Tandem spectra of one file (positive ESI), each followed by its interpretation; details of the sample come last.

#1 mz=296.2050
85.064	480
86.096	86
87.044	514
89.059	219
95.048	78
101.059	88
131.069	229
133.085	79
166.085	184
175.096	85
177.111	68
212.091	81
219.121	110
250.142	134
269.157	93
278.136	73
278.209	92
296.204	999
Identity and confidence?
Ion formula probably C13H30NO6+. Another ion of the same compound would help confirm this. (p = 0.80). Eluted at 197 s.
Fragment ions: 296.204 C13H30NO6+ (precursor); 219.121 C10H19O5+ (loss of C3H11NO); 177.111 C8H17O4+; 133.085 C6H13O3+; 131.069 C6H11O3+; 101.059 C5H9O2+; 95.048 C6H7O+; 89.059 C4H9O2+; 87.044 C4H7O2+; 86.096 C5H12N+; 85.064 C5H9O+

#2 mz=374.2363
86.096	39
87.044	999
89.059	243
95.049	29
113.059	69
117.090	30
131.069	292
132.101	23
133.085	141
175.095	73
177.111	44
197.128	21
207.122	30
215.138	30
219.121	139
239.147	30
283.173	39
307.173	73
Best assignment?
Ion formula probably C15H36NO9+. (p = 0.66). Eluted at 195 s.
Fragment ions: 307.173 C14H27O7+ (loss of CH9NO2); 177.111 C8H17O4+; 175.095 C8H15O4+; 133.085 C6H13O3+; 131.069 C6H11O3+; 113.059 C6H9O2+; 89.059 C4H9O2+; 87.044 C4H7O2+
Ranked candidates for C15H32O9 [M+NH4]+: COC(O)COCCOCCOCCOCCOCCOCCO: 41%; other: 59%

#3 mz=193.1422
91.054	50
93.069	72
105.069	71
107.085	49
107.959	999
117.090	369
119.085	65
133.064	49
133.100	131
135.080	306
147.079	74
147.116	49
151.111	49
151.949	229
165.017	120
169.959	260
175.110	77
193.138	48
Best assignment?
C9H21O4+; most likely C9H20O4 as [M+H]+. No structure assigned. Some main peaks are unassigned, so the spectrum may be mixed. Eluted at 197 s.

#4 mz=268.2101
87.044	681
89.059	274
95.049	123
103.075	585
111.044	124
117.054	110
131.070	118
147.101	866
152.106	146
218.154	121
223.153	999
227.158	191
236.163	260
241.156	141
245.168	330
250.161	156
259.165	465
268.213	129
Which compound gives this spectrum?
C12H30NO5+; most likely C12H26O5 as [M+NH4]+. No structure assigned. A better scan would help confirm this. (p = 0.77). Eluted at 193 s.
Fragment ions: 268.213 C12H30NO5+ (precursor); 223.153 C10H23O5+ (loss of C2H7N); 152.106 C9H14NO+; 147.101 C7H15O3+; 131.070 C6H11O3+; 117.054 C5H9O3+; 111.044 C6H7O2+; 103.075 C5H11O2+; 95.049 C6H7O+; 89.059 C4H9O2+; 87.044 C4H7O2+

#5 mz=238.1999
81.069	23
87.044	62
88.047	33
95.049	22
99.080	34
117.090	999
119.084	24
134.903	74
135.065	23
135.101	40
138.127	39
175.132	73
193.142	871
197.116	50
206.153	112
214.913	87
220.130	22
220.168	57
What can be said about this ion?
Ion formula probably C11H28NO4+. Likely class: Organooxygen compounds. (p = 0.67). Eluted at 191 s.
Fragment ions: 193.142 C9H21O4+ (loss of C2H7N); 175.132 C9H19O3+ (loss of C2H9NO); 135.101 C6H15O3+; 117.090 C6H13O2+; 87.044 C4H7O2+
Ranked candidates for C11H24O4 [M+NH4]+: 1-[1-(1-ethoxypropan-2-yloxy)propan-2-yloxy]propan-2-ol, CCOCC(C)OCC(C)OCC(C)O: 12%; 3-[3-(3-ethoxypropoxy)propoxy]propan-1-ol, CCOCCCOCCCOCCCO: 5%; other: 83%

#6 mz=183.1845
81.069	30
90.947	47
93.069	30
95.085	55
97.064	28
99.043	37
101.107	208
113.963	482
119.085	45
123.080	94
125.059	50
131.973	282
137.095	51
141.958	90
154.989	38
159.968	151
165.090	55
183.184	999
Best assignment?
C11H23N2+; most likely C11H22N2 as [M+H]+. No structure assigned. Eluted at 198 s.

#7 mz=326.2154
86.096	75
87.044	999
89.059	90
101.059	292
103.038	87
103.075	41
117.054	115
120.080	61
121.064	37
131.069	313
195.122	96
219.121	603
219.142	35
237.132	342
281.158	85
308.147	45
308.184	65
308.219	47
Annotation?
C14H32NO7+; most likely C14H28O7 as [M+NH4]+. No structure assigned. (p = 0.75). Eluted at 194 s.
Fragment ions: 281.158 C12H25O7+ (loss of C2H7N); 237.132 C10H21O6+ (loss of C4H11NO); 195.122 C8H19O5+; 131.069 C6H11O3+; 117.054 C5H9O3+; 103.075 C5H11O2+; 103.038 C4H7O3+; 101.059 C5H9O2+; 89.059 C4H9O2+; 87.044 C4H7O2+

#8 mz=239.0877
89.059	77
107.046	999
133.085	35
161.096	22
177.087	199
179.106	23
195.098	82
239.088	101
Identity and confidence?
C10H16NaO5+; most likely C10H16O5 as [M+Na]+. No structure assigned. (p = 0.81). Eluted at 201 s.
Fragment ions: 239.088 C10H16NaO5+ (precursor); 195.098 C9H16NaO3+ (loss of CO2); 177.087 C9H14NaO2+ (loss of CH2O3); 107.046 C5H8NaO+; 89.059 C4H9O2+

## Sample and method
Source given for the study: environmental samples
Acquired on: Q Exactive
Setting: BEAST 2018 mesocosm experiment
Bloom: 2
Time: time point B
Material: sea spray aerosol
Project: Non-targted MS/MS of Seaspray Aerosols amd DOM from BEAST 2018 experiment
